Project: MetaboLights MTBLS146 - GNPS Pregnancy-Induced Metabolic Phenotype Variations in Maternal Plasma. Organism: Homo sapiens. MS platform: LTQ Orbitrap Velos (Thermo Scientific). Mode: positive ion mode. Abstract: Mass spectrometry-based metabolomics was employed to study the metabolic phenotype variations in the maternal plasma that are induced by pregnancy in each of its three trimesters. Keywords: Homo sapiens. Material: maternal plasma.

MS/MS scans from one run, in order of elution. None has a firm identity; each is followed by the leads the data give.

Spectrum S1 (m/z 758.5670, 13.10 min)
496.3354	999	C24H51NO7P+
502.3488	689	C23H53NO8P+
478.3905	371	C29H52NO4+
497.3613	302	C25H54O7P+
575.5018	232	C37H67O4+ loss of C5H14NO4P
503.3458	221
520.3174	195
576.5265	106
479.3428	104
521.3096	59
504.3020	52
498.3547	47	C24H53NO7P+
698.6108	24
422.3163	23
480.4061	21
419.3817	18
699.5742	18
577.5993	17
522.2329	16
574.4881	15
443.3386	15
Annotation: Tentative composition C42H81NO8P+. This scan alone may not settle the call.

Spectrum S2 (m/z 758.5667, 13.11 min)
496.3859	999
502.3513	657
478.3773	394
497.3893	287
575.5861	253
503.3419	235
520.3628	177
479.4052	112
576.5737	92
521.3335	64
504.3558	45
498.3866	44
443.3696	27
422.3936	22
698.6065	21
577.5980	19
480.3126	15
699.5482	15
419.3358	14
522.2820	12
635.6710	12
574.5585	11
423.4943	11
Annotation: Tentative composition C42H81NO8P+. This scan alone may not settle the call.

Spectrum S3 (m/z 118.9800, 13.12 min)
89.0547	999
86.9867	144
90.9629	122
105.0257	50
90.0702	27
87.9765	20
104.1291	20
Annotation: Likely inorganic or metal-containing ion. This scan alone may not settle the call.

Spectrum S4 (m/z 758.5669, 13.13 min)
496.3762	999	C25H55NO6P+
502.3535	662	C23H53NO8P+
478.3846	402
497.3681	297
503.3611	245
575.5484	239	C35H76O3P+ loss of C7H5NO5
520.3687	185
479.3928	115
576.5274	103
521.3346	70
498.3816	52
504.3457	41	C26H51NO6P+
698.6014	25
577.5079	23
574.5547	20
422.3656	19
443.4148	18
699.6100	16
505.2903	16
480.4882	14
522.3581	12
635.6853	12
Annotation: Tentative composition C42H81NO8P+. This scan alone may not settle the call.

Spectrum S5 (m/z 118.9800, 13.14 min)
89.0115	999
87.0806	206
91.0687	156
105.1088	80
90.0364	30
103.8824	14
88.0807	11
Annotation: Likely inorganic or metal-containing ion. This scan alone may not settle the call.

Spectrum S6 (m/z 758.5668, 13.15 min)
496.3880	999
502.3636	750	C27H53NO5P+
478.3752	427
497.3782	323	C29H54O4P+
575.5406	232	C38H71O3+ loss of C4H10NO5P
503.3161	228	C26H48O7P+
520.3453	213
479.3727	122	C29H51O5+
576.5327	104	C37H70NO3+ loss of C5H11O5P
521.3126	66
504.2592	52
498.3630	42
522.3146	28
698.6025	25
574.6760	24
422.3431	24
699.5812	24
577.5486	22
443.3195	21
480.4415	21
419.4065	17
Annotation: Tentative composition C42H81NO8P+.

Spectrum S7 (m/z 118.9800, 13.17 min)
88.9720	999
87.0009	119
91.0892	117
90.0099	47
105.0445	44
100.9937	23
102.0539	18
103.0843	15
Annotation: Likely inorganic or metal-containing ion. This scan alone may not settle the call.

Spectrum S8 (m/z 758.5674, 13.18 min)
496.4080	999	C26H59NO5P+
502.3924	748
478.4178	377
497.3983	288	C26H58O6P+
575.5631	249
503.3792	231
520.3553	184
479.3906	112
576.5836	102
521.3599	64
504.3847	56
498.3634	50
699.5312	37
698.5882	32
574.5540	30
577.6779	29
422.4076	19
443.5071	16
522.3799	16
700.6157	16
635.5878	13
480.4326	13
419.3665	13
519.3188	12
494.3888	12
Annotation: Tentative composition C42H81NO8P+. This scan alone may not settle the call.
